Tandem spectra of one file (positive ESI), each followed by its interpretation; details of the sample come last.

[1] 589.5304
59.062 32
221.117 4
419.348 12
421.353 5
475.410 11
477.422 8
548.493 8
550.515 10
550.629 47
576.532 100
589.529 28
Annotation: Composition C37H69N2O3+; not identified further. This ion alone may not settle the call. Much of the strong signal is not assigned to this ion. Eluted at 8.2 min.

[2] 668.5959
250.259 1
262.251 3 C16H33NNa+
264.268 3 C18H34N+
264.288 1
280.264 1 C18H34NO+
282.279 1 C18H36NO+
366.384 1
369.337 1
369.358 1
383.317 1
421.363 1
439.372 1
467.413 1
475.413 2
477.421 1
548.506 1
548.538 1
550.520 1 C35H68NO3+
550.633 8
576.531 16 C35H71NNaO3+ (loss of C7H8)
589.459 5
589.490 1
589.529 10
589.564 1
610.598 2
628.530 2
628.552 2
628.577 1
628.597 8
633.585 1
666.430 1
668.592 100 precursor
Annotation: Ion C42H79NNaO3+, likely [M+Na]+ of C42H79NO3; structure open. This scan alone may not settle the call. Confidence 0.85. Eluted at 8.2 min.

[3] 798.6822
184.072 23 C9H12O4+•
264.268 14 C18H34N+
391.282 4 C24H39O4+
600.605 5 C41H78NO+
618.619 22 C41H80NO2+
636.630 4 C41H82NO3+
668.591 10
760.582 100
780.668 45 C47H90NO7+ (loss of H2O)
798.675 34 precursor
Annotation: Composition C47H92NO8+; not identified further. Confidence 0.99. Eluted at 8.2 min.

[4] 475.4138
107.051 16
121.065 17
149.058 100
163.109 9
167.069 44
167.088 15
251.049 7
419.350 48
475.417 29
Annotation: Ion formula probably C31H55O3+. This scan alone may not settle the call. Much of the strong signal is not assigned to this ion. Eluted at 8.2 min.

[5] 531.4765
99.117 4 C7H15+
107.049 11 C7H7O+
121.067 5
149.059 69 C9H9O2+
163.112 13 C11H15O+
167.070 25 C9H11O3+
205.113 5
419.350 100 C27H47O3+
475.283 10
475.418 81
Annotation: [M+H]+ of C35H62O3; probably Irganox 1076, CCCCCCCCCCCCCCCCCCOC(=O)CCc1cc(C(C)(C)C)c(O)c(C(C)(C)C)c1 or a near isomer. Confidence 0.77. Eluted at 8.2 min.
Candidates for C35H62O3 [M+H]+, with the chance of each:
Irganox 1076, CCCCCCCCCCCCCCCCCCOC(=O)CCc1cc(C(C)(C)C)c(O)c(C(C)(C)C)c1, p=0.77
not listed, p=0.23

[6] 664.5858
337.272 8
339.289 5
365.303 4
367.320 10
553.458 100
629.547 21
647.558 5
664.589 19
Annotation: Composition C41H78NO5+; not identified further. Much of the strong signal is not assigned to this ion. Eluted at 8.2 min.

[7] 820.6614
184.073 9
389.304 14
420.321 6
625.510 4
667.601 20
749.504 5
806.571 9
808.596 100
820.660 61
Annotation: Composition C47H91NNaO8+; not identified further. This ion alone may not settle the call. Much of the strong signal is not assigned to this ion. Eluted at 8.2 min.

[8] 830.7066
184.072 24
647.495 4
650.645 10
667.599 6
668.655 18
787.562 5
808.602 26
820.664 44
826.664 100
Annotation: Ion formula probably C48H96NO9+. Much of the strong signal is not assigned to this ion. Eluted at 8.2 min.

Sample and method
Organism: Mus musculus
Sample: treatment: maternal Western diet plus BPA; material: plasma; time: 10 months
Data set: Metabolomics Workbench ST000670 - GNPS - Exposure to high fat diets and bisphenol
